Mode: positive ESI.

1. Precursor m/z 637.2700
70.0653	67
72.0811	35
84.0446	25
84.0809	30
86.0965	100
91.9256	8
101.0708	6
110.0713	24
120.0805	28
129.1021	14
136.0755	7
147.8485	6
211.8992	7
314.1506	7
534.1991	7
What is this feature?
Low-mass fragments fit 136.0755 C8H10NO+, 129.1021 C6H13N2O+, 120.0805 C8H10N+, 110.0713 C5H8N3+, 101.0708 C4H9N2O+, 86.0965 C5H12N+, 84.0809 C5H10N+, 84.0446 C4H6NO+, 72.0811 C4H10N+, 70.0653 C4H8N+. Commonly read as 120.0805 (phenylalanine immonium), 110.0713 (histidine immonium), 86.0965 (leucine or isoleucine immonium), though other structures fit. No confident formula. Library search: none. RT 4.1 min.

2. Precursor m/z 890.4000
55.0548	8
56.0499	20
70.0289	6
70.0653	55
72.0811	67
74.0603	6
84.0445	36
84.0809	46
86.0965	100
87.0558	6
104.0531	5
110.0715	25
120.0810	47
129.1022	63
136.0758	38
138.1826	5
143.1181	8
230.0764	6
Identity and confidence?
Low-mass fragments fit 143.1181 C7H15N2O+, 136.0758 C8H10NO+, 129.1022 C6H13N2O+, 120.0810 C8H10N+, 110.0715 C5H8N3+, 87.0558 C3H7N2O+, 86.0965 C5H12N+, 84.0809 C5H10N+, 84.0445 C4H6NO+, 74.0603 C3H8NO+, 72.0811 C4H10N+, 70.0653 C4H8N+, 70.0289 C3H4NO+, 56.0499 C3H6N+, 55.0548 C4H7+. Commonly read as 136.0758 (tyrosine immonium), 120.0810 (phenylalanine immonium), 110.0715 (histidine immonium), though other structures fit. No confident formula. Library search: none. RT 5.2 min.

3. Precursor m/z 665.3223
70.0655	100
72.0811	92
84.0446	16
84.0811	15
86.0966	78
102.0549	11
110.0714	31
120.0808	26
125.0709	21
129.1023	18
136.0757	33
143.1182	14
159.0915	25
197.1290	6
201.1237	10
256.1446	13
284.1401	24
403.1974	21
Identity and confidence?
Low-mass fragments fit 159.0915 C10H11N2+, 143.1182 C7H15N2O+, 136.0757 C8H10NO+, 129.1023 C6H13N2O+, 125.0709 C6H9N2O+, 120.0808 C8H10N+, 110.0714 C5H8N3+, 102.0549 C4H8NO2+, 86.0966 C5H12N+, 84.0811 C5H10N+, 84.0446 C4H6NO+, 72.0811 C4H10N+, 70.0655 C4H8N+. Commonly read as 159.0915 (tryptophan immonium), 136.0757 (tyrosine immonium), 120.0808 (phenylalanine immonium), though other structures fit. Candidate ion formulas, none certain: C28H49N4O14+ (100% of fragment height). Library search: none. RT 3.1 min.

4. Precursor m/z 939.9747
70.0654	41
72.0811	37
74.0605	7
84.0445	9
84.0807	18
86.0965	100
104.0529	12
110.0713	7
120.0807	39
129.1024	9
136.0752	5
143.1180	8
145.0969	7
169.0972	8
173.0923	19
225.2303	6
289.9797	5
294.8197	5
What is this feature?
Low-mass fragments fit 173.0923 C7H13N2O3+, 169.0972 C8H13N2O2+, 145.0969 C6H13N2O2+, 143.1180 C7H15N2O+, 129.1024 C6H13N2O+, 120.0807 C8H10N+, 110.0713 C5H8N3+, 86.0965 C5H12N+, 84.0807 C5H10N+, 84.0445 C4H6NO+, 74.0605 C3H8NO+, 72.0811 C4H10N+, 70.0654 C4H8N+. Commonly read as 120.0807 (phenylalanine immonium), 86.0965 (leucine or isoleucine immonium), 84.0807 (lysine or pipecolate immonium), though other structures fit. No confident formula. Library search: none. RT 3.7 min.

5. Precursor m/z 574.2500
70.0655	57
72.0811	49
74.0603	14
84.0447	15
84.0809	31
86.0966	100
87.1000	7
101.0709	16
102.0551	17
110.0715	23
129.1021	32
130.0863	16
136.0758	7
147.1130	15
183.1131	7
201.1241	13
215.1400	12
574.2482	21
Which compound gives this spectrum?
Tentative composition C25H37N5NaO9+. This ion alone may not settle the call. RT 2.4 min.
Assigned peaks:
- 574.2482: precursor
- 183.1131: C9H15N2O2+
- 147.1130: C6H15N2O2+
- 136.0758: C8H10NO+
- 130.0863: C6H12NO2+
- 129.1021: C6H13N2O+
- 110.0715: C5H8N3+
- 102.0551: C4H8NO2+
- 101.0709: C4H9N2O+
- 86.0966: C5H12N+
- 84.0809: C5H10N+
- 84.0447: C4H6NO+
- 74.0603: C3H8NO+
- 72.0811: C4H10N+
- 70.0655: C4H8N+

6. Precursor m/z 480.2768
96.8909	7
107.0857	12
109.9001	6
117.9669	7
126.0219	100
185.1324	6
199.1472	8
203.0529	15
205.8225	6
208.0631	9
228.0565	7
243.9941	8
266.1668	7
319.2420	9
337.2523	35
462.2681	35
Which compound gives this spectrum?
Tentatively taurohyocholic acid, CC(CCC(=O)NCCS(=O)(=O)O)C1CCC2C3C(O)C(O)C4CC(O)CCC4(C)C3CCC12C or a related isomer (C26H45NO7S, [M+H-2H2O]+). Likely class: Steroids and steroid derivatives. RT 5.2 min.
Assigned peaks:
- 462.2681: C26H40NO4S+
- 337.2523: C24H33O+
- 319.2420: C24H31+
- 208.0631: C7H14NO4S+
- 203.0529: C12H11OS+
- 199.1472: C15H19+
- 185.1324: C14H17+
- 126.0219: C2H8NO3S+
- 107.0857: C8H11+
Ranked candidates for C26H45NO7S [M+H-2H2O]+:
- taurohyocholic acid, CC(CCC(=O)NCCS(=O)(=O)O)C1CCC2C3C(O)C(O)C4CC(O)CCC4(C)C3CCC12C 0.11
- Taurocholic acid, CC(CCC(=O)NCCS(=O)(=O)O)C1CCC2C3C(O)CC4CC(O)CCC4(C)C3CC(O)C12C 0.03
- something else 0.86

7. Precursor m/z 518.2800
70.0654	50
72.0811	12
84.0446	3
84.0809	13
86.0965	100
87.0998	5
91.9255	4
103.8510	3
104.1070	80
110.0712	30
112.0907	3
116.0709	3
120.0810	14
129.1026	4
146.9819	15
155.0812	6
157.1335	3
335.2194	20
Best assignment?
Low-mass fragments fit 155.0812 C7H11N2O2+, 120.0810 C8H10N+, 110.0712 C5H8N3+, 104.1070 C5H14NO+, 86.0965 C5H12N+, 84.0809 C5H10N+, 72.0811 C4H10N+, 70.0654 C4H8N+. Commonly read as 110.0712 (histidine immonium), 104.1070 (choline), 86.0965 (leucine or isoleucine immonium), though other structures fit. No confident formula. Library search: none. RT 3.8 min.

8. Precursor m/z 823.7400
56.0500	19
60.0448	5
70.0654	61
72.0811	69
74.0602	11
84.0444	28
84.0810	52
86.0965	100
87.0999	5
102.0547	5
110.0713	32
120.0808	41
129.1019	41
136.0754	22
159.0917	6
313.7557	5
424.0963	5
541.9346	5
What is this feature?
Low-mass fragments fit 159.0917 C10H11N2+, 136.0754 C8H10NO+, 120.0808 C8H10N+, 110.0713 C5H8N3+, 102.0547 C4H8NO2+, 86.0965 C5H12N+, 84.0810 C5H10N+, 84.0444 C4H6NO+, 74.0602 C3H8NO+, 72.0811 C4H10N+, 70.0654 C4H8N+, 60.0448 C2H6NO+, 56.0500 C3H6N+. Commonly read as 136.0754 (tyrosine immonium), 120.0808 (phenylalanine immonium), 110.0713 (histidine immonium), though other structures fit. No confident formula. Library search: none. RT 4.8 min.

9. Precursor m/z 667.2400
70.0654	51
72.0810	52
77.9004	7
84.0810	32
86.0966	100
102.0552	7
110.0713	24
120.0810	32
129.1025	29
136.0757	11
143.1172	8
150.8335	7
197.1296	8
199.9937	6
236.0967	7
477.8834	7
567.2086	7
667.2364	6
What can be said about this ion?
Low-mass fragments fit 136.0757 C8H10NO+, 129.1025 C6H13N2O+, 120.0810 C8H10N+, 110.0713 C5H8N3+, 102.0552 C4H8NO2+, 86.0966 C5H12N+, 84.0810 C5H10N+, 72.0810 C4H10N+, 70.0654 C4H8N+. Commonly read as 120.0810 (phenylalanine immonium), 110.0713 (histidine immonium), 86.0966 (leucine or isoleucine immonium), though other structures fit. No confident formula. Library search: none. RT 4.0 min.

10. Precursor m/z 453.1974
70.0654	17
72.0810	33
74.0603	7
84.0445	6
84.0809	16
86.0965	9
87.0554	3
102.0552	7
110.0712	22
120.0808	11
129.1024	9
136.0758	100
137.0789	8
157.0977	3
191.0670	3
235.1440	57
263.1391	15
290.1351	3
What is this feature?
Tentative composition C20H29N4O8+. This ion alone may not settle the call. RT 0.5 min.
Assigned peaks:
- 263.1391: C14H19N2O3+
- 235.1440: C13H19N2O2+
- 136.0758: C8H10NO+
- 129.1024: C6H13N2O+
- 120.0808: C8H10N+
- 110.0712: C5H8N3+
- 102.0552: C4H8NO2+
- 86.0965: C5H12N+
- 84.0809: C5H10N+
- 84.0445: C4H6NO+
- 74.0603: C3H8NO+
- 72.0810: C4H10N+
- 70.0654: C4H8N+

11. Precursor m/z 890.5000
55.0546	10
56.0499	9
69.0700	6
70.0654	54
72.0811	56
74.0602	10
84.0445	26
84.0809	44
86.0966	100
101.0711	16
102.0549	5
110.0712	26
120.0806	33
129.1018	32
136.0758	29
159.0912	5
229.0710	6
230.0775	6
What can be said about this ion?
Low-mass fragments fit 159.0912 C10H11N2+, 136.0758 C8H10NO+, 120.0806 C8H10N+, 110.0712 C5H8N3+, 102.0549 C4H8NO2+, 101.0711 C4H9N2O+, 86.0966 C5H12N+, 84.0809 C5H10N+, 84.0445 C4H6NO+, 74.0602 C3H8NO+, 72.0811 C4H10N+, 70.0654 C4H8N+, 69.0700 C5H9+, 56.0499 C3H6N+, 55.0546 C4H7+. Commonly read as 136.0758 (tyrosine immonium), 120.0806 (phenylalanine immonium), 110.0712 (histidine immonium), though other structures fit. No confident formula. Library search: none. RT 5.2 min.

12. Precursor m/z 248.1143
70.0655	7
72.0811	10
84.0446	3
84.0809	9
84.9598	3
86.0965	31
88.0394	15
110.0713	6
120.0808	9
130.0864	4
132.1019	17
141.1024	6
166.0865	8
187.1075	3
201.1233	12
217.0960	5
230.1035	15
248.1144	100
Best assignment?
Tentatively Methionylproline, CSCCC(N)C(=O)N1CCCC1C(=O)O or a related isomer (C10H18N2O3S, [M+H]+). What was isolated is the M+1 isotope of that ion. RT 0.6 min.

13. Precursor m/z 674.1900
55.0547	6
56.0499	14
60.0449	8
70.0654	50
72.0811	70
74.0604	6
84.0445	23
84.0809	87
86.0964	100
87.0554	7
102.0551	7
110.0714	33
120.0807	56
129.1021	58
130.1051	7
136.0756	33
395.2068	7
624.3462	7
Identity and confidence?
Low-mass fragments fit 136.0756 C8H10NO+, 129.1021 C6H13N2O+, 120.0807 C8H10N+, 110.0714 C5H8N3+, 102.0551 C4H8NO2+, 87.0554 C3H7N2O+, 86.0964 C5H12N+, 84.0809 C5H10N+, 84.0445 C4H6NO+, 74.0604 C3H8NO+, 72.0811 C4H10N+, 70.0654 C4H8N+, 60.0449 C2H6NO+, 56.0499 C3H6N+, 55.0547 C4H7+. Commonly read as 136.0756 (tyrosine immonium), 120.0807 (phenylalanine immonium), 110.0714 (histidine immonium), though other structures fit. No confident formula. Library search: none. RT 4.7 min.

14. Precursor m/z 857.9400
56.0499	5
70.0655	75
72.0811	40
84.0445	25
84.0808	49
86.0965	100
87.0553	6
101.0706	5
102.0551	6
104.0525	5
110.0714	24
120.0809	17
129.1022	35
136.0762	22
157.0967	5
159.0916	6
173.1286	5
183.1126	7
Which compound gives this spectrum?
Low-mass fragments fit 159.0916 C10H11N2+, 136.0762 C8H10NO+, 129.1022 C6H13N2O+, 120.0809 C8H10N+, 110.0714 C5H8N3+, 102.0551 C4H8NO2+, 101.0706 C4H9N2O+, 87.0553 C3H7N2O+, 86.0965 C5H12N+, 84.0808 C5H10N+, 84.0445 C4H6NO+, 72.0811 C4H10N+, 70.0655 C4H8N+, 56.0499 C3H6N+. Commonly read as 136.0762 (tyrosine immonium), 120.0809 (phenylalanine immonium), 110.0714 (histidine immonium), though other structures fit. No confident formula. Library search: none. RT 4.5 min.

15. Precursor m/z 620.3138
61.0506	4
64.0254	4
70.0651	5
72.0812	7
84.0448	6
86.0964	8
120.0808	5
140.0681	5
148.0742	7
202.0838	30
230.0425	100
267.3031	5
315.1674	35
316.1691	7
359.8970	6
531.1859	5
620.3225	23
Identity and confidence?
Low-mass fragments fit 120.0808 C8H10N+, 86.0964 C5H12N+, 84.0448 C4H6NO+, 72.0812 C4H10N+, 70.0651 C4H8N+. No confident formula. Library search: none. RT 5.1 min.

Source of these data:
Organism or sample type: Mus musculus
Mass spectrometer: Q Exactive
Study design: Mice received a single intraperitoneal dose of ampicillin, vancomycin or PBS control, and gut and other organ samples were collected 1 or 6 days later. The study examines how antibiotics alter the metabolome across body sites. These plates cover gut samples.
Material: colon
Extract: methanol-water (1:1)
Method: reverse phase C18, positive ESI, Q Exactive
Data set: ABX 3D Mouse Plates 1-16
MassIVE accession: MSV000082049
